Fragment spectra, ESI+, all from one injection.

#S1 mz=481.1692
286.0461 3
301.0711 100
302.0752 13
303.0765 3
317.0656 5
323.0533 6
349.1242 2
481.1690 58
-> Tentative composition C21H30NaO11+. Another ion of the same compound would help confirm this. Eluted at 4.3 min.

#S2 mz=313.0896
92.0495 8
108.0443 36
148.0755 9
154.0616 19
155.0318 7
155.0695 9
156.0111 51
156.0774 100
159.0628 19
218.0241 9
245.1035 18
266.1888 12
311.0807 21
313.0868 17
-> Small ions: 156.0774 C6H10N3O2+, 154.0616 C6H8N3O2+, 108.0443 C6H6NO+, 92.0495 C6H6N+. No confident formula. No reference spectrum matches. Eluted at 4.3 min.

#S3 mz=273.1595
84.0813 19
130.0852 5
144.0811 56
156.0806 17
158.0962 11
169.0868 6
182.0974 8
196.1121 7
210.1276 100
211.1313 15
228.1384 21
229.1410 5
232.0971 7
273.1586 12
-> Mass differences fit CH3NO to 228.1384. Small ions: 158.0962 C11H12N+, 156.0806 C11H10N+, 144.0811 C10H10N+, 84.0813 C5H10N+. Commonly read as 84.0813 (lysine or pipecolate immonium), though other structures fit. Tentative formulas, best first: C16H21N2O2+ (65% of fragment height). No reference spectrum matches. Eluted at 4.4 min.

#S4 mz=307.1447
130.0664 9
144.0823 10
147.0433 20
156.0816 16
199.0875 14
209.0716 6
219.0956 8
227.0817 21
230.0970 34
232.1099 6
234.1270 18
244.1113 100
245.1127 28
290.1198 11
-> Tentative composition C19H19N2O2+. Eluted at 4.2 min.

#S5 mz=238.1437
105.0693 8 C8H9+
108.0806 6 C7H10N+
109.0670 5
109.1015 3
119.0871 5
135.1035 4
136.1108 25
137.0981 5
148.0770 18
149.0837 4
150.1286 9 C10H16N+ loss of C3H4O3
178.1225 100 C11H16NO+ loss of C2H4O2
179.1217 5
238.1438 15 precursor
-> C13H20NO3+; most likely C13H19NO3 as [M+H]+. No structure assigned. Estimated probability 0.86. Eluted at 5.5 min.

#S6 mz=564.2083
97.0287 100 C5H5O2+
98.0323 7
106.0284 17 C6H4NO+
124.0395 20 C6H6NO2+
129.0556 7 C6H9O3+
175.1246 7
220.0606 89 C11H10NO4+
221.0626 8
238.0700 28
254.0668 26 C11H12NO6+
255.0687 5
280.0806 8
442.1347 69 C19H24NO11+
443.1394 16
-> Tentative composition C27H34NO12+. Estimated probability 0.62. Eluted at 4.8 min.

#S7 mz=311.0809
92.0500 16 C6H6N+ from *c1ccc(N)cc1
108.0446 34 C6H6NO+
127.0506 3
141.0537 4
154.0613 11 C6H8N3O2+ from *Nc1cc(OC)nc(OC)n1
155.0681 9
156.0115 40 C6H6NO2S+ from *S(=O)(=O)c1ccc(N)cc1
156.0769 100 C6H10N3O2+ from *Nc1cc(OC)nc(OC)n1
157.0795 6
173.0582 8
218.0228 9 C6H8N3O4S+ from *S(=O)(=O)Nc1cc(OC)nc(OC)n1
230.0805 4
245.1035 13 C12H13N4O2+ loss of H2O2S
311.0802 23 precursor
-> [M+H]+ of C12H14N4O4S, probably Sulfadimethoxine, COc1cc(NS(=O)(=O)c2ccc(N)cc2)nc(OC)n1. Likely class: Benzene and substituted derivatives. Estimated probability 0.79. Eluted at 4.4 min.
Possible structures for C12H14N4O4S [M+H]+ (probability): Sulfadimethoxine, COc1cc(NS(=O)(=O)c2ccc(N)cc2)nc(OC)n1 (0.79); sulphamoprine, COc1cc(OC)nc(NS(=O)(=O)c2ccc(N)cc2)n1 (0.09); Sulfadoxine, COc1ncnc(NS(=O)(=O)c2ccc(N)cc2)c1OC (0.05); not listed (0.07)

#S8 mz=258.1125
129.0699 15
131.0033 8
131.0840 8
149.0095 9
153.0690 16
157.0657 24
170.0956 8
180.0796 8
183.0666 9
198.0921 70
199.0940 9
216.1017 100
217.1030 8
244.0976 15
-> Mass differences fit C2H2O to 216.1017, C2H4O2 to 198.0921, C5H7NO3 to 129.0699. Tentative formulas, best first: C15H16NO3+ (47% of fragment height). Assuming C15H16NO3+: fragment formulas: 244.0976 C14H14NO3+, 216.1017 C13H14NO2+, 198.0921 C13H12NO+, 157.0657 C11H9O+, 129.0699 C10H9+. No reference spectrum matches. Eluted at 5.4 min.

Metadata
Source given for the study: food metagenome
Acquired on: maXis
Preparation in this study: Ethanol extraction of food and beverage samples; C18 reversed-phase UHPLC; Bruker maXis Impact Q-TOF; positive polarity LC-MS/MS with ramped collision energies.
This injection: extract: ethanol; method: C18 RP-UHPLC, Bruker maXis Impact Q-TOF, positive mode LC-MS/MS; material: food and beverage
Title: Global Foodomics dataset 3500
MassIVE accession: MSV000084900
